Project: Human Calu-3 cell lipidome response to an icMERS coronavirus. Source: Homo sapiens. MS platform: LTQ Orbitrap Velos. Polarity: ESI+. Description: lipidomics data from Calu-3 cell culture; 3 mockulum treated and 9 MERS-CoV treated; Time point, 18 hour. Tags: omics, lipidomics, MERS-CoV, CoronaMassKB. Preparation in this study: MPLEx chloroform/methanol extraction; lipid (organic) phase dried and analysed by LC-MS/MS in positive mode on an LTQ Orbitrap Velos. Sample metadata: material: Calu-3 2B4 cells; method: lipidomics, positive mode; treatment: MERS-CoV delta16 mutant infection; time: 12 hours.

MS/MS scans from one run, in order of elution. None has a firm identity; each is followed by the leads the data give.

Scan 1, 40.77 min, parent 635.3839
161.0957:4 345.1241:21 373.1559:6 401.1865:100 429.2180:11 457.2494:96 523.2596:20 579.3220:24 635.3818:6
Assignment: Precursor loses C4H8 to 579.3220. Candidate ion formulas, none certain: C39H56O5P+ 0.50; C29H55N4O11+ 0.14. The first would be C39H55O5P as [M+H]+. If C39H56O5P+: fragment formulas: 579.3220 C35H48O5P+, 523.2596 C31H40O5P+, 457.2494 C27H38O4P+, 429.2180 C25H34O4P+, 401.1865 C23H30O4P+, 373.1559 C21H26O4P+, 345.1241 C19H22O4P+. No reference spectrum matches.

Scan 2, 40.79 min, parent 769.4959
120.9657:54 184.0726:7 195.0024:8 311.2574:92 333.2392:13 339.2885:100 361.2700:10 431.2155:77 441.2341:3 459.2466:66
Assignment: Tentative composition C40H75NaO10P+.
Peaks: 195.0024 = C3H9NaO6P+; 311.2574 = C19H35O3+; 333.2392 = C19H34NaO3+; 339.2885 = C21H39O3+; 361.2700 = C21H38NaO3+; 431.2155 = C19H37NaO7P+; 459.2466 = C21H41NaO7P+

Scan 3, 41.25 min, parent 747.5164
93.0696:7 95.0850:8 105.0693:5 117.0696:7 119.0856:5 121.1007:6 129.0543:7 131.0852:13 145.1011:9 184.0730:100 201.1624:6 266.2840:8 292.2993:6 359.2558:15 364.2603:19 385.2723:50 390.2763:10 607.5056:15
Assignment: Fragments with one fitting formula: 145.1011 C11H13+, 131.0852 C10H11+, 129.0543 C6H9O3+, 121.1007 C9H13+, 119.0856 C9H11+, 117.0696 C9H9+, 105.0693 C8H9+, 95.0850 C7H11+, 93.0696 C7H9+. No confident formula. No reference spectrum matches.

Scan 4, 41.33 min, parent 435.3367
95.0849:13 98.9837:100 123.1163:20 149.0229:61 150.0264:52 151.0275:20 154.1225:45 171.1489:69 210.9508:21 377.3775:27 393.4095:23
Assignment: Fragments with one fitting formula: 171.1489 C9H19N2O+, 154.1225 C9H16NO+, 123.1163 C9H15+, 95.0849 C7H11+. No confident formula. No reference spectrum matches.

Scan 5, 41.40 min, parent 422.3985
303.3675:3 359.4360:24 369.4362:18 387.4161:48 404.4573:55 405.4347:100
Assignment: Tentative composition C27H52NO2+. A better scan would help confirm this. Much of the strong signal is not assigned to this ion.

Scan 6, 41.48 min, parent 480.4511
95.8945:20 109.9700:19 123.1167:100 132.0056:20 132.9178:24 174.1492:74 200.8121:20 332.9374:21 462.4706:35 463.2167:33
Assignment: Fragments with one fitting formula: 174.1492 C9H20NO2+, 123.1167 C9H15+. No confident formula. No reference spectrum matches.

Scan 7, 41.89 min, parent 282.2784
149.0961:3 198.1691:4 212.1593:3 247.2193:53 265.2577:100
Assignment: Composition C18H36NO+; not identified further. A better scan would help confirm this. Much of the strong signal is not assigned to this ion.

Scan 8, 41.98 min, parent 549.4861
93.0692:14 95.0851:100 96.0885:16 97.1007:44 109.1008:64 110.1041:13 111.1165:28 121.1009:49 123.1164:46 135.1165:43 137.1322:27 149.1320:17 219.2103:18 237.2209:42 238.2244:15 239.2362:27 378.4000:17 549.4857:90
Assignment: Likely formula C35H66O5 ([M+H-H2O]+, ion C35H65O4+). Class: Glycerolipids.
Peaks: 93.0692 = C7H9+; 95.0851 = C7H11+; 97.1007 = C7H13+; 109.1008 = C8H13+; 111.1165 = C8H15+; 121.1009 = C9H13+; 123.1164 = C9H15+; 135.1165 = C10H15+; 137.1322 = C10H17+; 149.1320 = C11H17+; 219.2103 = C16H27+; 237.2209 = C16H29O+; 239.2362 = C16H31O+; 549.4857 = C35H65O4+ precursor
